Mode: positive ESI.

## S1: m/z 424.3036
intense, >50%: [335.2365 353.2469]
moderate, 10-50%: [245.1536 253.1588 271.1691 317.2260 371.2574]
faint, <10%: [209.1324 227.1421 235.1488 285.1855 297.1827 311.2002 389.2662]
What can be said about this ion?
Tentatively 7-Ketodeoxycholic acid, CC(CCC(=O)O)C1CCC2C3C(=O)CC4CC(O)CCC4(C)C3CC(O)C12C (C24H38O5, [M+NH4]+). Likely class: Steroids and steroid derivatives. Estimated probability 0.66. Retention 5.2 min.
Assigned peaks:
  209.1324: C16H17+
  227.1421: C16H19O+
  311.2002: C21H27O2+
  335.2365: C24H31O+ (loss of H11NO4)
  353.2469: C24H33O2+ (loss of H9NO3)
  371.2574: C24H35O3+ (loss of 2 H2O + NH3)
Structure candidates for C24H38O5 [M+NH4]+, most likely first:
  7-Ketodeoxycholic acid, CC(CCC(=O)O)C1CCC2C3C(=O)CC4CC(O)CCC4(C)C3CC(O)C12C, p=0.66
  not listed, p=0.34

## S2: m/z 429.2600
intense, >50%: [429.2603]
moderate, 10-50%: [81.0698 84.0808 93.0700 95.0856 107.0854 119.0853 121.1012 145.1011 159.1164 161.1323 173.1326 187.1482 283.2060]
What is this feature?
By mass alone: 173.1326 C13H17+, 161.1323 C12H17+, 159.1164 C12H15+, 145.1011 C11H13+, 121.1012 C9H13+, 119.0853 C9H11+, 107.0854 C8H11+, 95.0856 C7H11+, 93.0700 C7H9+, 84.0808 C5H10N+, 81.0698 C6H9+. Retention 5.3 min.

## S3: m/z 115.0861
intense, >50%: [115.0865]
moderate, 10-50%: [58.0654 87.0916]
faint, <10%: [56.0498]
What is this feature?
Tentatively 1,3-Dimethyl-2-imidazolidinone, CN1CCN(C)C1=O (C5H10N2O, [M+H]+). Estimated probability 0.68. Retention 5.3 min.
Assigned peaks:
  56.0498: C3H6N+ (loss of C2H5NO)
  58.0654: C3H8N+ (loss of C2H3NO)
  87.0916: C4H11N2+ (loss of CO)
  115.0865: precursor
Structure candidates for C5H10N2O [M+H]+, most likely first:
  1,3-Dimethyl-2-imidazolidinone, CN1CCN(C)C1=O, p=0.68
  1-methylpiperazin-2-one, CN1CCNCC1=O, p=0.07
  not listed, p=0.25

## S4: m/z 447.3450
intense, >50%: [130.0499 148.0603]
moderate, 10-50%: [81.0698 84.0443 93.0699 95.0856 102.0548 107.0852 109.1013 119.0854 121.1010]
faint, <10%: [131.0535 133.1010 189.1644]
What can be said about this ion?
Best ion formula, uncertain: C28H47O4+. This scan alone may not settle the call. Some main peaks are unassigned, so the spectrum may be mixed. Retention 5.3 min.

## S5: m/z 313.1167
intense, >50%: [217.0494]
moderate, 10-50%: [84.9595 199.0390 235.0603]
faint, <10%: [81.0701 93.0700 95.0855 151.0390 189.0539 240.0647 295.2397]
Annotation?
Formula candidates: C17H17N2O4+ (70% of fragment height). If right, neutral C17H16N2O4, [M+H]+. If C17H17N2O4+: assigned ions: 240.0647 C14H10NO3+, 217.0494 C12H9O4+, 199.0390 C12H7O3+, 189.0539 C11H9O3+, 151.0390 C8H7O3+. Retention 5.3 min.

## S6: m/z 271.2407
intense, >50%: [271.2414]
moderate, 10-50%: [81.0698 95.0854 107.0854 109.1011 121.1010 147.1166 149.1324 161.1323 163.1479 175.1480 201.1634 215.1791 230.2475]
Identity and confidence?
The ion is C20H31+. Estimated probability 1.00. Retention 5.3 min.
Assigned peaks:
  81.0698: C6H9+
  95.0854: C7H11+
  107.0854: C8H11+
  109.1011: C8H13+
  121.1010: C9H13+
  147.1166: C11H15+
  149.1324: C11H17+
  161.1323: C12H17+
  163.1479: C12H19+
  175.1480: C13H19+ (loss of C7H12)
  201.1634: C15H21+ (loss of C5H10)
  215.1791: C16H23+ (loss of C4H8)
  271.2414: precursor

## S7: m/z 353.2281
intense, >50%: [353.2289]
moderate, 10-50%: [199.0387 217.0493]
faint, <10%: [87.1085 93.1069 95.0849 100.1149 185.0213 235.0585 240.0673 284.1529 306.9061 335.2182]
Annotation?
Losses from the precursor: H2O to 335.2182. By mass alone: 95.0849 C7H11+. Retention 5.4 min.

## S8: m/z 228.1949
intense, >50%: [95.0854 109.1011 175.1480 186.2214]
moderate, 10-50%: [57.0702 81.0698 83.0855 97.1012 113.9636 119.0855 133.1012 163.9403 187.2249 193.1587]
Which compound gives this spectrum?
Losses from the precursor: H2O + NH3 to 193.1587. By mass alone: 109.1011 C8H13+, 97.1012 C7H13+, 95.0854 C7H11+, 83.0855 C6H11+, 81.0698 C6H9+, 57.0702 C4H9+. Retention 5.4 min.

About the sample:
Source: Ursus thibetanus
Acquired on: Q Exactive
Sample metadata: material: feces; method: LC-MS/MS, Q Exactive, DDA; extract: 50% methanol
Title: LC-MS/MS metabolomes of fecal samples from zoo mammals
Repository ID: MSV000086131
